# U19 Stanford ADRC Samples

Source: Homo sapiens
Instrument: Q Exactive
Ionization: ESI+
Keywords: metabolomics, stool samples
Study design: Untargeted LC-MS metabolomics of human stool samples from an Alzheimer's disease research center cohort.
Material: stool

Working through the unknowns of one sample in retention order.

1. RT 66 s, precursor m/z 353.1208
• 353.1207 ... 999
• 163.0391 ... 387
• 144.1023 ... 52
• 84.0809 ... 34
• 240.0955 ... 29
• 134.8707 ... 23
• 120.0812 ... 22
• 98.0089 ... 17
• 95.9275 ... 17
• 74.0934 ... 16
Likely COc1cc(CCO)ccc1OC1OC(CO)C(O)C(O)C1O or a close isomer (C15H22O8, [M+Na]+). Another ion of the same compound would help confirm this. Confidence 0.71.
Assigned peaks: m/z 353.1207 C15H22NaO8+ (precursor); m/z 163.0391 C9H7O3+ (C6H15NaO5 lost)

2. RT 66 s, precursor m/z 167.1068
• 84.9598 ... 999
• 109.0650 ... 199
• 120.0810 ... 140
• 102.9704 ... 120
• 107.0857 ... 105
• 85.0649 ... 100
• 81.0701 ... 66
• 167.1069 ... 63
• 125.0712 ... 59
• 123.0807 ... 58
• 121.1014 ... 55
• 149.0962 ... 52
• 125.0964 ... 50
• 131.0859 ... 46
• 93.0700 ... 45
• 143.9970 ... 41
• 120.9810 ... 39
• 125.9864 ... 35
Losses from the precursor: C2H4O2 to 107.0857. Small ions: 149.0962 C10H13O+, 125.0964 C8H13O+, 125.0712 C6H9N2O+, 123.0807 C8H11O+, 121.1014 C9H13+, 120.0810 C8H10N+, 109.0650 C7H9O+, 107.0857 C8H11+, 85.0649 C5H9O+, 81.0701 C6H9+. No formula scored well. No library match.

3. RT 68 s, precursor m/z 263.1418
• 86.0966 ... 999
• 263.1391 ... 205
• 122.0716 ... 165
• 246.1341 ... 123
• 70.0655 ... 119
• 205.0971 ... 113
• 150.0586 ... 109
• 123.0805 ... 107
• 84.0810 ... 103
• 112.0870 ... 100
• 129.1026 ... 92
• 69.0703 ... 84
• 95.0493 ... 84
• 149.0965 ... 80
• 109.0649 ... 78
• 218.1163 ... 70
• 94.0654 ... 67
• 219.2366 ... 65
[M+H]+ of C11H22N2O3S; a weak lead is Leu-met, CSCCC(NC(=O)C(N)CC(C)C)C(=O)O or something close to it. This scan alone may not settle the call. Confidence 0.58.
Assigned peaks: m/z 150.0586 C5H12NO2S+ (C6H11NO lost); m/z 149.0965 C10H13O+ (CH10N2O2S lost); m/z 129.1026 C6H13N2O+ (C5H10O2S lost); m/z 123.0805 C8H11O+ (C3H12N2O2S lost); m/z 109.0649 C7H9O+ (C4H14N2O2S lost); m/z 95.0493 C6H7O+ (C5H16N2O2S lost); m/z 94.0654 C6H8N+ (C5H15NO3S lost); m/z 86.0966 C5H12N+ (C6H11NO3S lost); m/z 84.0810 C5H10N+ (C6H13NO3S lost); m/z 70.0655 C4H8N+ (C7H15NO3S lost); m/z 69.0703 C5H9+ (C6H14N2O3S lost)
Possible structures for C11H22N2O3S [M+H]+ (probability): Leu-met, CSCCC(NC(=O)C(N)CC(C)C)C(=O)O, p=0.31; H-Ile-Met-OH, CCC(C)C(N)C(=O)NC(CCSC)C(=O)O, p=0.06; not listed, p=0.63

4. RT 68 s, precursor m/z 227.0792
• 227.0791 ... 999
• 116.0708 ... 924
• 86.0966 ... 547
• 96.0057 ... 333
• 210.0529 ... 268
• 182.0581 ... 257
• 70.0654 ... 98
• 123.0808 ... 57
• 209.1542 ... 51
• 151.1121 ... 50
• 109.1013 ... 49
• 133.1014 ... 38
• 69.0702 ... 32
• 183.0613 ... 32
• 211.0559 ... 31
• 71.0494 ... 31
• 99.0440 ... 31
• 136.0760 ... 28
[M+Na]+ of C11H12N2O2; a weak lead is Tryptophan, NC(Cc1c[nH]c2ccccc12)C(=O)O or something close to it. Confidence 0.69.
Assigned peaks: m/z 227.0791 C11H12N2NaO2+ (precursor); m/z 210.0529 C11H9NNaO2+ (NH3 lost); m/z 182.0581 C10H9NNaO+ (CH3NO lost); m/z 123.0808 C8H11O+ (C3HN2NaO lost); m/z 116.0708 C5H10NO2+ (C6H2NNa lost); m/z 96.0057 C2H3NNaO2+ (C9H9N lost); m/z 70.0654 C4H8N+ (C7H4NNaO2 lost)
Possible structures for C11H12N2O2 [M+Na]+ (probability): Tryptophan, NC(Cc1c[nH]c2ccccc12)C(=O)O, p=0.49; not listed, p=0.51

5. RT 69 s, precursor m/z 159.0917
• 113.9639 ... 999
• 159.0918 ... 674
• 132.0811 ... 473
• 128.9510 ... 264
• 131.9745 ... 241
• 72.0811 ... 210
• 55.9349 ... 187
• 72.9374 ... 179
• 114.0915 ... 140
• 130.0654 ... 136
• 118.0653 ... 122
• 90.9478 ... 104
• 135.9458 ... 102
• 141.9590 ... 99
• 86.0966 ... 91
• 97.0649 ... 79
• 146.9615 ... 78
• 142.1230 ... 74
Tentative composition C10H11N2+. Much of the strong signal is not assigned to this ion.

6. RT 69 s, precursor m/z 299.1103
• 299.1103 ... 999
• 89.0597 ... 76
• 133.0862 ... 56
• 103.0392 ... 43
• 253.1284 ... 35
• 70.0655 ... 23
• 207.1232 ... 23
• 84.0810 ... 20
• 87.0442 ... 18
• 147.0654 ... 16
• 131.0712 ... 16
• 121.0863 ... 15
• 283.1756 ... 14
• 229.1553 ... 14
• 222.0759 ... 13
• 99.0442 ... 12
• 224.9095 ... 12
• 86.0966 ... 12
Small ions: 147.0654 C6H11O4+, 133.0862 C6H13O3+, 121.0863 C5H13O3+, 103.0392 C4H7O3+, 99.0442 C5H7O2+, 89.0597 C4H9O2+, 87.0442 C4H7O2+, 86.0966 C5H12N+, 84.0810 C5H10N+, 70.0655 C4H8N+. No formula scored well. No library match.

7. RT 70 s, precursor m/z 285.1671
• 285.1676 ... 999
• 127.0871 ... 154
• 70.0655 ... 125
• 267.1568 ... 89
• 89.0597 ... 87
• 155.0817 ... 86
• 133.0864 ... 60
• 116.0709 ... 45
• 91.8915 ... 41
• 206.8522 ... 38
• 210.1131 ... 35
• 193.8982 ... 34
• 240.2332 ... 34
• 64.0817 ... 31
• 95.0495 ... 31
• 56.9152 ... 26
Losses from the precursor: H2O to 267.1568. Small ions: 133.0864 C6H13O3+, 89.0597 C4H9O2+, 70.0655 C4H8N+. No formula scored well. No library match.

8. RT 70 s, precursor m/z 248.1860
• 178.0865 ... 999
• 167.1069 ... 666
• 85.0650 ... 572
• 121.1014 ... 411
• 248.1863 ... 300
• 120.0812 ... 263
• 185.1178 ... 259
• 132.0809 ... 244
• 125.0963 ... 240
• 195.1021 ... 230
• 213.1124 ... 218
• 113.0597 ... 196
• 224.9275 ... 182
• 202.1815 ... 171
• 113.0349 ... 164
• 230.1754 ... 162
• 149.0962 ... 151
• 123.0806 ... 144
Tentative composition C12H26NO4+. Confidence 0.65.
Assigned peaks: m/z 248.1863 C12H26NO4+ (precursor); m/z 230.1754 C12H24NO3+ (H2O lost); m/z 202.1815 C11H24NO2+ (CH2O2 lost); m/z 185.1178 C10H17O3+ (C2H9NO lost); m/z 167.1069 C10H15O2+ (C2H11NO2 lost); m/z 149.0962 C10H13O+ (C2H13NO3 lost); m/z 132.0809 C9H10N+ (C3H16O4 lost); m/z 125.0963 C8H13O+ (C4H13NO3 lost); m/z 123.0806 C8H11O+ (C4H15NO3 lost); m/z 121.1014 C9H13+ (C3H13NO4 lost); m/z 120.0812 C8H10N+ (C4H16O4 lost); m/z 113.0597 C6H9O2+ (C6H17NO2 lost); m/z 85.0650 C5H9O+ (C7H17NO3 lost)
Possible structures for C12H22O4 [M+NH4]+ (probability): 10-ethoxy-10-oxodecanoic acid, CCOC(=O)CCCCCCCCC(=O)O, p=0.14; not listed, p=0.86

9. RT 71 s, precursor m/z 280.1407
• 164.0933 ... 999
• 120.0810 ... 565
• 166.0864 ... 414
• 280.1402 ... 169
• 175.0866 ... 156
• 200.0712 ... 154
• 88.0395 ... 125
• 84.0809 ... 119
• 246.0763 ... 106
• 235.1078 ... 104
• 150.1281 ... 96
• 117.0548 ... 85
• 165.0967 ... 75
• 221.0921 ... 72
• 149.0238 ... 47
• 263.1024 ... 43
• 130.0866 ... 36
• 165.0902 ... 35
Likely N6-Ethyl-deoxyadenosine, CCNc1ncnc2c1ncn2C1CC(O)C(CO)O1 or a close isomer (C12H17N5O3, [M+H]+). Class: Purine nucleosides. This scan alone may not settle the call. Confidence 0.71.
Assigned peaks: m/z 280.1402 C12H18N5O3+ (precursor); m/z 221.0921 C11H13N2O3+ (CH5N3 lost); m/z 175.0866 C10H11N2O+ (C2H7N3O2 lost); m/z 166.0864 C9H12NO2+ (C3H6N4O lost); m/z 164.0933 C7H10N5+ (C5H8O3 lost); m/z 150.1281 C10H16N+ (C2H2N4O3 lost); m/z 149.0238 C8H5O3+ (C4H13N5 lost); m/z 120.0810 C8H10N+ (C4H8N4O3 lost); m/z 117.0548 C5H9O3+ (C7H9N5 lost); m/z 88.0395 C3H6NO2+ (C9H12N4O lost); m/z 84.0809 C5H10N+ (C7H8N4O3 lost)
Possible structures for C12H17N5O3 [M+H]+ (probability): N6-Ethyl-deoxyadenosine, CCNc1ncnc2c1ncn2C1CC(O)C(CO)O1, p=0.47; not listed, p=0.53

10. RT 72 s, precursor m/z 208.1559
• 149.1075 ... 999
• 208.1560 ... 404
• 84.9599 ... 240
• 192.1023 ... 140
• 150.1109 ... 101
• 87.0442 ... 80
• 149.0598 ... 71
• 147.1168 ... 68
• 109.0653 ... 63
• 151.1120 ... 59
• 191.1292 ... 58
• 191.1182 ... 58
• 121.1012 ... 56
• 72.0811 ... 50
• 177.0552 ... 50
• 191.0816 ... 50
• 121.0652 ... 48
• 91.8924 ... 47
C10H18N5+; most likely C10H17N5 as [M+H]+. No structure assigned. This scan alone may not settle the call. Confidence 0.78.
Assigned peaks: m/z 208.1560 C10H18N5+ (precursor); m/z 191.1292 C10H15N4+ (NH3 lost); m/z 149.1075 C9H13N2+ (CH5N3 lost); m/z 72.0811 C4H10N+ (C6H8N4 lost)
Possible structures for C10H17N5 [M+H]+ (probability): 2-[4-(pyridin-2-ylamino)butyl]guanidine, NC(N)=NCCCCNc1ccccn1, p=0.14; not listed, p=0.86

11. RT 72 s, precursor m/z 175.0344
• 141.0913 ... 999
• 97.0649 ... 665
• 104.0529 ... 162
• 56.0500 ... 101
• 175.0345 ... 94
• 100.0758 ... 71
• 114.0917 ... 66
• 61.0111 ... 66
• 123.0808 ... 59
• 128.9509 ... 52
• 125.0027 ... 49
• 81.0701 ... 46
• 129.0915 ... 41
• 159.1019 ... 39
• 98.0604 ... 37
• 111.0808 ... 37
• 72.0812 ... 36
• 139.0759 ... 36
No formula scored well. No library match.

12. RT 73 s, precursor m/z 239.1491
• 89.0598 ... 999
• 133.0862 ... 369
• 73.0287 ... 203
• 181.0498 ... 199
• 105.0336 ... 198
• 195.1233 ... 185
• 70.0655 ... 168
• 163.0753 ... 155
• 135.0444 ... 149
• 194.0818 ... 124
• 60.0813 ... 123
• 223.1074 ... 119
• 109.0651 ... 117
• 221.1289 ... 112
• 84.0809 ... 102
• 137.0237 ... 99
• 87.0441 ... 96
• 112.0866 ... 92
Small ions: 133.0862 C6H13O3+, 112.0866 C5H10N3+, 89.0598 C4H9O2+, 84.0809 C5H10N+, 70.0655 C4H8N+, 60.0813 C3H10N+. No formula scored well. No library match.

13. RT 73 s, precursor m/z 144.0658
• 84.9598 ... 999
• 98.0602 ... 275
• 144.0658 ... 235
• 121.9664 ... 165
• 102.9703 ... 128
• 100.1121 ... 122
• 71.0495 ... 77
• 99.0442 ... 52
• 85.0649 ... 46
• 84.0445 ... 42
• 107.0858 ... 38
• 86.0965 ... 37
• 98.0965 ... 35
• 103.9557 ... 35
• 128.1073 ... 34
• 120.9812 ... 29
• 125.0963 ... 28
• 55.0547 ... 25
Ion formula C6H10NO3+; adduct and structure open. Another ion of the same compound would help confirm this. Much of the strong signal is not assigned to this ion.

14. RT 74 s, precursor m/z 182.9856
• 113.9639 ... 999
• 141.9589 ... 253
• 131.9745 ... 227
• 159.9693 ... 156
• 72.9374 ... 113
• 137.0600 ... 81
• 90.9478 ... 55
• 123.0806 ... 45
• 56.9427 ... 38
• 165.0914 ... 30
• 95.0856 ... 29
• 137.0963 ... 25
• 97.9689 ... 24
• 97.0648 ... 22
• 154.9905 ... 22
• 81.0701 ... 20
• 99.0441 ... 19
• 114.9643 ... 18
Likely inorganic or metal-containing ion. Confidence 0.80.

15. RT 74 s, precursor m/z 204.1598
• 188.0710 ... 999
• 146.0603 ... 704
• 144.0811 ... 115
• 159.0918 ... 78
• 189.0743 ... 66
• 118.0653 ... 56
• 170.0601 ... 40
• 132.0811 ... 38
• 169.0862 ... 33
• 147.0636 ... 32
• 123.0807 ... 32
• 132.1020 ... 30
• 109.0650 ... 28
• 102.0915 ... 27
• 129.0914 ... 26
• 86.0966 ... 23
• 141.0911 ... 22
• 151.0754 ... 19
Tentative composition C10H22NO3+. Another ion of the same compound would help confirm this. Much of the strong signal is not assigned to this ion.

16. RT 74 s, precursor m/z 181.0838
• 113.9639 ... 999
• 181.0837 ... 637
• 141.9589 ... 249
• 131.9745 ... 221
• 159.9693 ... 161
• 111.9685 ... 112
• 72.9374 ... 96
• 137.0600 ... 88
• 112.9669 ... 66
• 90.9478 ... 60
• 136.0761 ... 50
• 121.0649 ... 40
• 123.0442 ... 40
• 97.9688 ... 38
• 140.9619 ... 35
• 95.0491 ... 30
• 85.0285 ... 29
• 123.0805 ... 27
Ion formula C8H14NaO3+; adduct and structure open. Another ion of the same compound would help confirm this. Much of the strong signal is not assigned to this ion.

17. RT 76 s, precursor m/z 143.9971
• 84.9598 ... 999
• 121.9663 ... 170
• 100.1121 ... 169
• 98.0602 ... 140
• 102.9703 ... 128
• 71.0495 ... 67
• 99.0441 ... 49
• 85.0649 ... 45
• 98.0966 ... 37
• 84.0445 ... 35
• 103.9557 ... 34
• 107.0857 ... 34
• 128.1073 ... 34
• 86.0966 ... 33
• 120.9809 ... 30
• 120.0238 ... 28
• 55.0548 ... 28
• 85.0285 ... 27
No formula scored well. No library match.

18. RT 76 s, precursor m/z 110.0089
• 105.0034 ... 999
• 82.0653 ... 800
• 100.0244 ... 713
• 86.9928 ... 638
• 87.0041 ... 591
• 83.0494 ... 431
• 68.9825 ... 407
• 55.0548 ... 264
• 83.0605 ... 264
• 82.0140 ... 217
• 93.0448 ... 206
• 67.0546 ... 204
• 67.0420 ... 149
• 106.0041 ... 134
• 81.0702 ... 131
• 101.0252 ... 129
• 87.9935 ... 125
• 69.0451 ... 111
Likely magnesium adduct ion: MgC3H4NO2+. Confidence 0.79.

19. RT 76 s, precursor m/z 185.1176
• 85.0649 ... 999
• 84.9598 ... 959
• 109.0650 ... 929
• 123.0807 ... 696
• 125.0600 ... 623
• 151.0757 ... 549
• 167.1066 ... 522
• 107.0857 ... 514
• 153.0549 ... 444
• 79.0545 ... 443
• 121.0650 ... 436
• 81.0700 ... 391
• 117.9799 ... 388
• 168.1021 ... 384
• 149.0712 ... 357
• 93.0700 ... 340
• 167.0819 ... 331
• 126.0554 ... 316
Losses from the precursor: H2O to 167.1066. Small ions: 126.0554 C6H8NO2+, 125.0600 C7H9O2+, 123.0807 C8H11O+, 109.0650 C7H9O+, 107.0857 C8H11+, 93.0700 C7H9+, 85.0649 C5H9O+, 81.0700 C6H9+, 79.0545 C6H7+. No formula scored well. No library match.

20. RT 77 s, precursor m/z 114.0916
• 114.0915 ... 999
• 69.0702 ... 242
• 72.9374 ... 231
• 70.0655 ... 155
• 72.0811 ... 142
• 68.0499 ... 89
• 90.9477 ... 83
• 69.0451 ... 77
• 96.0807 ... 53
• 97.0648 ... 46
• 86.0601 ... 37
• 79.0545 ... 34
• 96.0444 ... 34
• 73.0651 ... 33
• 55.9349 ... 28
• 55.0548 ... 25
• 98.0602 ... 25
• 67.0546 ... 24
C6H12NO+; most likely C6H11NO as [M+H]+. No structure assigned. Confidence 0.79.
Assigned peaks: m/z 114.0915 C6H12NO+ (precursor); m/z 98.0602 C5H8NO+ (CH4 lost); m/z 97.0648 C6H9O+ (NH3 lost); m/z 96.0807 C6H10N+ (H2O lost); m/z 86.0601 C4H8NO+ (C2H4 lost); m/z 79.0545 C6H7+ (H2O + NH3 lost); m/z 73.0651 C4H9O+ (C2H3N lost); m/z 72.0811 C4H10N+ (C2H2O lost); m/z 70.0655 C4H8N+ (C2H4O lost); m/z 69.0702 C5H9+ (CH3NO lost); m/z 68.0499 C4H6N+ (C2H6O lost); m/z 67.0546 C5H7+ (CH5NO lost); m/z 55.0548 C4H7+ (C2H5NO lost)
Possible structures for C6H11NO [M+H]+ (probability): Caprolactam, OC1=NCCCCC1, p=0.26; 3-iminohexan-2-one, CCCC(=N)C(C)=O, p=0.05; not listed, p=0.69

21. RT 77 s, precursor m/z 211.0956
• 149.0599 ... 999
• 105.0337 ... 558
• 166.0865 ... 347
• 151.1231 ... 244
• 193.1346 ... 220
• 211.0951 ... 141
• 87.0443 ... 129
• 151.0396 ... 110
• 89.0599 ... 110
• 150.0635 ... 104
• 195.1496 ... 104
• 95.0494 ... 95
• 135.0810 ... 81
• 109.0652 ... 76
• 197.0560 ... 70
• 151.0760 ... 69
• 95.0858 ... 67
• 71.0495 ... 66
Small ions: 151.0760 C9H11O2+, 135.0810 C9H11O+, 109.0652 C7H9O+, 95.0858 C7H11+, 95.0494 C6H7O+, 89.0599 C4H9O2+, 87.0443 C4H7O2+, 71.0495 C4H7O+. No formula scored well. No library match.

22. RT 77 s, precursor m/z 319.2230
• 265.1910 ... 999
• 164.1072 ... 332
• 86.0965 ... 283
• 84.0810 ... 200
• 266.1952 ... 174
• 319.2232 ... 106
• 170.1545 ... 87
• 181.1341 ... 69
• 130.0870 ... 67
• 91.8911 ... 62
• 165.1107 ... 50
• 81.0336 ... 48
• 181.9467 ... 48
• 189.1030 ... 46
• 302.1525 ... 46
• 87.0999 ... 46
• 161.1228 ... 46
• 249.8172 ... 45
Losses from the precursor: 3 H2O to 265.1910. Small ions: 170.1545 C10H20NO+, 130.0870 C6H12NO2+, 86.0965 C5H12N+, 84.0810 C5H10N+. Candidate ion formulas, none certain: C15H31N2O5+ 0.28. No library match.

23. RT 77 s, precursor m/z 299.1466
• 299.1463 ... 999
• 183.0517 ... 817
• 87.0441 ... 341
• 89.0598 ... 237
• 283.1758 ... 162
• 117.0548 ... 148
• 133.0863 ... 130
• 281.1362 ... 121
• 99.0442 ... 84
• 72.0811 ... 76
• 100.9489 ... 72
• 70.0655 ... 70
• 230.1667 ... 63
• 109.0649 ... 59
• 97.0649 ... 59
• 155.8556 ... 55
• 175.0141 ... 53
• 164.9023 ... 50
Losses from the precursor: H2O to 281.1362. Small ions: 133.0863 C6H13O3+, 117.0548 C5H9O3+, 109.0649 C7H9O+, 99.0442 C5H7O2+, 97.0649 C6H9O+, 89.0598 C4H9O2+, 87.0441 C4H7O2+, 72.0811 C4H10N+, 70.0655 C4H8N+. No formula scored well. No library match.

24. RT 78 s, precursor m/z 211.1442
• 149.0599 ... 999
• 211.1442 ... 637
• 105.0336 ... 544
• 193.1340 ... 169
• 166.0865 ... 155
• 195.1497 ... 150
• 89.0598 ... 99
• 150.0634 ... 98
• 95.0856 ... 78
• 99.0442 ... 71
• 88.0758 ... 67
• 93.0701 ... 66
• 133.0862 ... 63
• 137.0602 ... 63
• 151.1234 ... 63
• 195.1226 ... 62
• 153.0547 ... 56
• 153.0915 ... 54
Tentative composition C11H19N2O2+.

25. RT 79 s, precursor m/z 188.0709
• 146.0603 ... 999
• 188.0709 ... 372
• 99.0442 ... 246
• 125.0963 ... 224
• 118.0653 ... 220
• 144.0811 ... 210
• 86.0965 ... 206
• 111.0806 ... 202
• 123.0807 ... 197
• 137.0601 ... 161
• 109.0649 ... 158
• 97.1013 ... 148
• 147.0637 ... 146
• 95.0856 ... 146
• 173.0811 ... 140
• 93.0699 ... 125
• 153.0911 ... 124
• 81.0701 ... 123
Ion formula C11H10NO2+; adduct and structure open.
